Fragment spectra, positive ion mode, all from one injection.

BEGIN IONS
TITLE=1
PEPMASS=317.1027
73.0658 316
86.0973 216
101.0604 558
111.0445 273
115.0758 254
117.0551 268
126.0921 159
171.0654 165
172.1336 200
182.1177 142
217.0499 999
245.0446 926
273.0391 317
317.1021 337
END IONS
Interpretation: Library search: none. Formula: undetermined. Low-mass fragments fit 126.0921 C7H12NO+, 117.0551 C5H9O3+, 115.0758 C6H11O2+, 111.0445 C6H7O2+, 101.0604 C5H9O2+, 86.0973 C5H12N+, 73.0658 C4H9O+. Eluted at 5.4 min.

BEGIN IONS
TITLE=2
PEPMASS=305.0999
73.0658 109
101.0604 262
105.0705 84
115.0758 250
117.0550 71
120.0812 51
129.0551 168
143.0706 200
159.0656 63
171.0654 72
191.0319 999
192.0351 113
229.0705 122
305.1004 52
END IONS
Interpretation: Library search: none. Formula candidates: C11H22KO7+ (score 0.13, explains 80%). Low-mass fragments fit 129.0551 C6H9O3+, 120.0812 C8H10N+, 117.0550 C5H9O3+, 115.0758 C6H11O2+, 105.0705 C8H9+, 101.0604 C5H9O2+, 73.0658 C4H9O+. Eluted at 5.4 min.

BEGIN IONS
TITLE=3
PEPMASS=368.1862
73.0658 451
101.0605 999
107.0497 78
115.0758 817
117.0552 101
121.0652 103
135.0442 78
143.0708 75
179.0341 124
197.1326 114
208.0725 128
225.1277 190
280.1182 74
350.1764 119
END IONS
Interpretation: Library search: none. Formula: undetermined. Precursor loses H2O to 350.1764. Low-mass fragments fit 143.0708 C7H11O3+, 121.0652 C8H9O+, 117.0552 C5H9O3+, 115.0758 C6H11O2+, 107.0497 C7H7O+, 101.0605 C5H9O2+. Eluted at 5.5 min.

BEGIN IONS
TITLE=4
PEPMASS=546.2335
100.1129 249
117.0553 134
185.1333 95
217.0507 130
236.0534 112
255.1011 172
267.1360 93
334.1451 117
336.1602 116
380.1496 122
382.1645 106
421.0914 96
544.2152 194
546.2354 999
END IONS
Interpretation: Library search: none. Formula: undetermined. Low-mass fragments fit 117.0553 C5H9O3+, 100.1129 C6H14N+. Eluted at 5.6 min.

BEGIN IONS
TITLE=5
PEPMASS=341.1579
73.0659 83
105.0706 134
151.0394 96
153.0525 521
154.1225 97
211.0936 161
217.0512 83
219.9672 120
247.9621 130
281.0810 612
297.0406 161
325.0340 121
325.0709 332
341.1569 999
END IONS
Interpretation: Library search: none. Formula: undetermined. Low-mass fragments fit 105.0706 C8H9+. Eluted at 5.7 min.

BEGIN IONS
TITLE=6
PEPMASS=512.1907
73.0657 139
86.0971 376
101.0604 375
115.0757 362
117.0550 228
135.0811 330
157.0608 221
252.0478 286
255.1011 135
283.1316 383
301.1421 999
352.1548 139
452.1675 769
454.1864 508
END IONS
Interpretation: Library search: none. Formula: undetermined. Low-mass fragments fit 157.0608 C6H9N2O3+, 135.0811 C9H11O+, 117.0550 C5H9O3+, 115.0757 C6H11O2+, 101.0604 C5H9O2+, 86.0971 C5H12N+, 73.0657 C4H9O+. Eluted at 5.7 min.

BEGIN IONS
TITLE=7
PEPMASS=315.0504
69.0346 62 C4H5O+
73.0658 66
101.0604 98
115.0758 110
117.0551 92
217.0380 127
231.0290 999 C12H7O5+ (C4H4O2 lost)
232.0323 145
249.0394 277 C12H9O6+ (C4H2O lost)
251.0187 611 C11H7O7+ (C5H4 lost)
269.1546 87
273.0395 138 C14H9O6+ (C2H2O lost)
275.0190 112 C13H7O7+ (C3H4 lost)
315.0499 62 C16H11O7+ (precursor)
END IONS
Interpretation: Likely formula C16H10O7 ([M+H]+, ion C16H11O7+). Eluted at 5.7 min.
Possible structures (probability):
  Cc1c2c(cc(O)c1-c1cc(O)cc(=O)o1)C(=O)C(=O)C=C2O as [M+H]+, p=0.06
  (4,6-diacetyloxy-5,8-dioxonaphthalen-1-yl) acetate, CC(=O)OC1=CC(=O)c2c(OC(C)=O)ccc(OC(C)=O)c2C1=O as [M+H-H2O]+, p=0.05
  4-hydroxy-3-(3-oxobutanoyl)pyrano[3,2-c]chromene-2,5-dione, CC(=O)CC(=O)c1c(O)c2c(=O)oc3ccccc3c2oc1=O as [M+H]+, p=0.04
  none of these, p=0.85

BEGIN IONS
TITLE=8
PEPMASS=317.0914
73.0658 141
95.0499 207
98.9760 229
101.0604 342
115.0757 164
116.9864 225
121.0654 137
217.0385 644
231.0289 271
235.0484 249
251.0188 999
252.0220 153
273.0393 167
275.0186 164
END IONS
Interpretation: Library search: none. Formula: undetermined. Low-mass fragments fit 121.0654 C8H9O+, 115.0757 C6H11O2+, 101.0604 C5H9O2+, 95.0499 C6H7O+, 73.0658 C4H9O+. Eluted at 5.8 min.

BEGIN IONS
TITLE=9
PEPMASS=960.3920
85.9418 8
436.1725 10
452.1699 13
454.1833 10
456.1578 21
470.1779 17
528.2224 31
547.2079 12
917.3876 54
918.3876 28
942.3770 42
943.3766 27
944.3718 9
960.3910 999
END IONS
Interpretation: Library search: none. Formula: undetermined. Precursor loses C2H2O to 918.3876, HNCO to 917.3876. Eluted at 5.8 min.

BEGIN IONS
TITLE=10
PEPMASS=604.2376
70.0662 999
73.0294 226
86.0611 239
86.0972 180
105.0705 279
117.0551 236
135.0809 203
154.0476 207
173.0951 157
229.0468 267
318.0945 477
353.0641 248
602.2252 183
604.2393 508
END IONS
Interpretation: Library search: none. Formula: undetermined. Low-mass fragments fit 135.0809 C9H11O+, 117.0551 C5H9O3+, 105.0705 C8H9+, 86.0972 C5H12N+, 86.0611 C4H8NO+, 73.0294 C3H5O2+. Eluted at 5.8 min.

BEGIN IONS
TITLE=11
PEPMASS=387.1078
73.0659 50 C4H9O+
86.0973 57
89.0606 52 C4H9O2+
100.1129 39
101.0602 58 C5H9O2+
105.0705 100 C8H9+
121.0652 43 C8H9O+
217.0502 53 C12H9O4+
257.0810 67 C15H13O4+
299.0916 999 C17H15O5+ (C3H4O3 lost)
300.0951 197
345.0605 144 C17H13O8+ (C3H6 lost)
347.0765 44 C17H15O8+ (C3H4 lost)
385.1845 81
END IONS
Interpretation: Tentative composition C20H19O8+. This spectrum alone may not be enough to confirm it. Eluted at 5.9 min.
Possible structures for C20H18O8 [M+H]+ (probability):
  DCA-CC, COc1cc(C2Oc3c(OC)cc(C=CC(=O)O)cc3C2C(=O)O)ccc1O, p=0.17
  COc1cc(C=C(C(=O)O)C(=Cc2ccc(O)c(OC)c2)C(=O)O)ccc1O, p=0.05
  8,5'-Diferulic acid, COc1cc(C=C(C(=O)O)c2cc(C=CC(=O)O)cc(OC)c2O)ccc1O, p=0.04
  COc1cc(C=C(C(=O)O)c2c(C=CC(=O)O)ccc(OC)c2O)ccc1O, p=0.04
  none of these, p=0.70

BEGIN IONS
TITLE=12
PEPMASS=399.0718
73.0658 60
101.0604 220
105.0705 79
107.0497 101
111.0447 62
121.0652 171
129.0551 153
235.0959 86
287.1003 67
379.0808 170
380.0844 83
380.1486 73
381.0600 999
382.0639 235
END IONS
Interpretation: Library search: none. Formula: undetermined. Low-mass fragments fit 129.0551 C6H9O3+, 121.0652 C8H9O+, 111.0447 C6H7O2+, 107.0497 C7H7O+, 105.0705 C8H9+, 101.0604 C5H9O2+, 73.0658 C4H9O+. Eluted at 5.9 min.

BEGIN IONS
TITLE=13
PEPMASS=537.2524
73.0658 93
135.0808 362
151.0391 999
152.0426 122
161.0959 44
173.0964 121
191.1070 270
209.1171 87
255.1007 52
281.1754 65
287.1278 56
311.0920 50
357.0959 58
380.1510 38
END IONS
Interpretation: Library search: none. Formula: undetermined. Low-mass fragments fit 135.0808 C9H11O+, 73.0658 C4H9O+. Eluted at 5.9 min.

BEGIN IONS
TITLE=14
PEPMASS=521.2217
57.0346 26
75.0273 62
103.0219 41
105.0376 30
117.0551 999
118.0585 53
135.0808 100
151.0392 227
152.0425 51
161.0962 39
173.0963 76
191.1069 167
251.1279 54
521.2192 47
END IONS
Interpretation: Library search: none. Formula: undetermined. Low-mass fragments fit 135.0808 C9H11O+, 117.0551 C5H9O3+. Eluted at 5.9 min.

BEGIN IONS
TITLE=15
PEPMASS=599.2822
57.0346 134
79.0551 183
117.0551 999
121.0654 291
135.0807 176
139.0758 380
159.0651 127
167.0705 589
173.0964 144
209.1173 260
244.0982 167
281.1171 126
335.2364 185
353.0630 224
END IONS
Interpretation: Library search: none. Formula: undetermined. Low-mass fragments fit 121.0654 C8H9O+, 117.0551 C5H9O3+, 79.0551 C6H7+. Eluted at 5.9 min.

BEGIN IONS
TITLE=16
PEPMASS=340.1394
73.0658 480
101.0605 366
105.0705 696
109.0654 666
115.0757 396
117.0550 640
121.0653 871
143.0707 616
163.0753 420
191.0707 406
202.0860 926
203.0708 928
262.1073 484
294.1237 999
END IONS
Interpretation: Likely calcium adduct ion: CaC13H27NO5Na+. Eluted at 5.9 min.

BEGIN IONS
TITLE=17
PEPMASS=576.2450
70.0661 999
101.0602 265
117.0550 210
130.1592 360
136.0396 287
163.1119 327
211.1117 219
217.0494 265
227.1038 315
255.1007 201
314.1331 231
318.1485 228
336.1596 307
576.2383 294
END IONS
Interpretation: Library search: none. Formula: undetermined. Low-mass fragments fit 130.1592 C8H20N+, 117.0550 C5H9O3+, 101.0602 C5H9O2+, 70.0661 C4H8N+. Eluted at 6.0 min.

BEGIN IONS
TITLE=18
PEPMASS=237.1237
73.0658 42 C4H9O+
107.0497 42 C7H7O+
120.0812 999 C8H10N+
121.0846 90
135.0808 40 C9H11O+
137.0601 101 C8H9O2+
163.0868 73 C9H11N2O+ (C3H6O2 lost)
165.0548 89 C9H9O3+ (C3H8N2 lost)
177.0183 48
177.0910 37
191.0348 54
194.1180 271 C11H16NO2+ (HNCO lost)
195.1216 44
219.0653 123
END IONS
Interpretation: Likely formula C12H16N2O3 ([M+H]+, ion C12H17N2O3+). Likely class: Carboxylic acids and derivatives. Eluted at 6.0 min.

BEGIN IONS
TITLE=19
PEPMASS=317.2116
105.0704 55 C8H9+
109.1017 65 C8H13+
137.0965 268 C9H13O+
225.1639 68 C17H21+ (C3H8O3 lost)
243.1739 113
243.2105 293
244.2142 65
253.1950 164 C19H25+ (CH2O2 + H2O lost)
271.2056 999 C19H27O+ (CH2O2 lost)
271.9867 155
272.2089 245
299.2007 520 C20H27O2+ (H2O lost)
300.2044 122
317.2118 116 C20H29O3+ (precursor)
END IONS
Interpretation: Likely formula C20H28O3 ([M+H]+, ion C20H29O3+). Eluted at 6.0 min.

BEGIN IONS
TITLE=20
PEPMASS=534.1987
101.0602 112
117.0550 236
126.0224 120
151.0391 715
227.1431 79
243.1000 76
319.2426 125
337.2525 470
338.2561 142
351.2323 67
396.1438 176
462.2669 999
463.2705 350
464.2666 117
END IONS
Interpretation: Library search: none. Formula: undetermined. Low-mass fragments fit 117.0550 C5H9O3+, 101.0602 C5H9O2+. Eluted at 6.1 min.

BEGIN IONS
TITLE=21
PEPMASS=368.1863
73.0659 449 C4H9O+
101.0605 540 C5H9O2+
115.0758 760 C6H11O2+
117.0550 488 C5H9O3+
121.0652 418 C8H9O+
137.0600 460 C8H9O2+
163.0756 416 C10H11O2+
177.0549 487 C10H9O3+
194.0813 532 C10H12NO3+
197.1330 806 C15H17+
220.0604 449 C11H10NO4+
225.1274 999 C16H17O+
260.0920 976 C14H14NO4+
368.1837 457 C22H26NO4+ (precursor)
END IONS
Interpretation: Tentative composition C22H26NO4+. Eluted at 6.1 min.

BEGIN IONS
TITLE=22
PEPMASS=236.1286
71.0501 82 C4H7O+
107.0498 32
120.0812 999 C8H10N+
121.0846 85
149.0598 25
166.0864 611 C9H12NO2+ (C4H6O lost)
167.0898 66
177.0185 23
181.1225 22
190.1230 40
191.0354 28
193.0499 691
194.0532 95
219.0653 60
END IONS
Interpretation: Tentatively Phe-C4:0, CCCC(=O)NC(Cc1ccccc1)C(=O)O (C13H17NO3, [M+H]+). Likely class: Carboxylic acids and derivatives. Eluted at 6.1 min.
Possible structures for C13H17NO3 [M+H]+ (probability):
  Phe-C4:0, CCCC(=O)NC(Cc1ccccc1)C(=O)O, p=0.51
  2-(2-methylpropanoylamino)-3-phenylpropanoic acid, CC(C)C(=O)NC(Cc1ccccc1)C(=O)O, p=0.18
  none of these, p=0.31

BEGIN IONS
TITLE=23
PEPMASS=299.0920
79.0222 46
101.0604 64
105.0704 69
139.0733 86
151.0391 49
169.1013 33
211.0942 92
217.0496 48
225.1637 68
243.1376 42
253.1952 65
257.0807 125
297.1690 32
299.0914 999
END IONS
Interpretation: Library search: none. Formula: undetermined. Low-mass fragments fit 169.1013 C13H13+, 105.0704 C8H9+, 101.0604 C5H9O2+. Eluted at 6.1 min.

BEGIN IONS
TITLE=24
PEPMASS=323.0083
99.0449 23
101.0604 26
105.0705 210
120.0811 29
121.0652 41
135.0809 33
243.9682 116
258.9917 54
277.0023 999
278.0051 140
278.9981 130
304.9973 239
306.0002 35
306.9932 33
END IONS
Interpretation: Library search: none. Formula candidates: C7H13N2NaO7PS+ (score 0.22, explains 70%). Low-mass fragments fit 105.0705 C8H9+. Eluted at 6.1 min.

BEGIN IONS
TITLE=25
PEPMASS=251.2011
73.0658 83 C4H9O+
105.0705 85 C8H9+
107.0862 74 C8H11+
119.0860 191 C9H11+
121.0289 85
127.0759 999 C7H11O2+
128.0792 76
135.1172 171 C10H15+
161.1326 575 C12H17+ (C4H10O2 lost)
162.1360 67
179.1433 63 C12H19O+ (C4H8O lost)
183.0767 122
205.0863 86
251.2004 106 C16H27O2+ (precursor)
END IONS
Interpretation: Likely formula C16H26O2 ([M+H]+, ion C16H27O2+). Eluted at 6.1 min.
Possible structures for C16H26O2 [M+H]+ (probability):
  COC(=O)C1C(C)=CCC2C(C)(C)CCCC12C, p=0.20
  Methyl isodrimeninol, COC1OCC2=CCC3C(C)(C)CCCC3(C)C21, p=0.14
  CC1(C)CCCC2(C)C3COCOCC3=CCC12, p=0.11
  none of these, p=0.55

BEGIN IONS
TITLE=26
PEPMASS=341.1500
73.0658 139 C4H9O+
101.0605 119 C5H9O2+
105.0706 531 C8H9+
121.0652 142 C8H9O+
139.0394 132 C7H7O3+
143.0707 142 C7H11O3+
144.0811 999 C10H10N+
145.0848 132
151.0393 170 C8H7O3+
156.0807 195 C11H10N+
173.1079 402 C11H13N2+
203.1184 529 C12H15N2O+
215.1184 328 C13H15N2O+
325.0708 357
END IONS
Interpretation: Likely formula C19H20N2O4 ([M+H]+, ion C19H21N2O4+). A better scan would help confirm this. Eluted at 6.2 min.

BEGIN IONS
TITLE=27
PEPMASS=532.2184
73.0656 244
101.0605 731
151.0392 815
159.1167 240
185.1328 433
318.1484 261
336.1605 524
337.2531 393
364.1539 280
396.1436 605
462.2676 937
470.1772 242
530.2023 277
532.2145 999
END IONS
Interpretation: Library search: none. Formula: undetermined. Low-mass fragments fit 159.1167 C12H15+, 101.0605 C5H9O2+, 73.0656 C4H9O+. Eluted at 6.2 min.

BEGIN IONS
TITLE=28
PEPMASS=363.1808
105.0705 117 C8H9+
121.0653 171 C8H9O+
237.1640 195 C18H21+
253.1588 442 C18H21O+
255.1744 429 C18H23O+
271.1692 275 C18H23O2+ (C2H4O4 lost)
281.1536 734 C19H21O2+ (CH6O4 lost)
282.1567 186
299.1645 999 C19H23O3+ (CH2O2 + H2O lost)
300.1680 223
317.1757 140 C19H25O4+ (CH2O2 lost)
327.1589 151 C20H23O4+ (2 H2O lost)
345.1698 579 C20H25O5+ (H2O lost)
346.1754 135
END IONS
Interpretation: Likely formula C20H26O6 ([M+H]+, ion C20H27O6+). Likely class: Prenol lipids. Eluted at 6.2 min.

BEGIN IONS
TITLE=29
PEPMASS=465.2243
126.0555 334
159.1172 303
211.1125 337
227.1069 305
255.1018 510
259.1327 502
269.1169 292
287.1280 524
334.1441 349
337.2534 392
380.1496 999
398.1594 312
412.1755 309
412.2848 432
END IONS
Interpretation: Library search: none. Formula: undetermined. Low-mass fragments fit 159.1172 C12H15+, 126.0555 C6H8NO2+. Eluted at 6.2 min.

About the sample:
Sample origin: Fusarium fujikuroi
Instrument: Q Exactive
Treatment: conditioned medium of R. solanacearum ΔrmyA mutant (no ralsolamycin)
Medium: low-nitrogen ICI medium (6 mM NH4NO3)
Material: culture extract
Study: Fusarium
MassIVE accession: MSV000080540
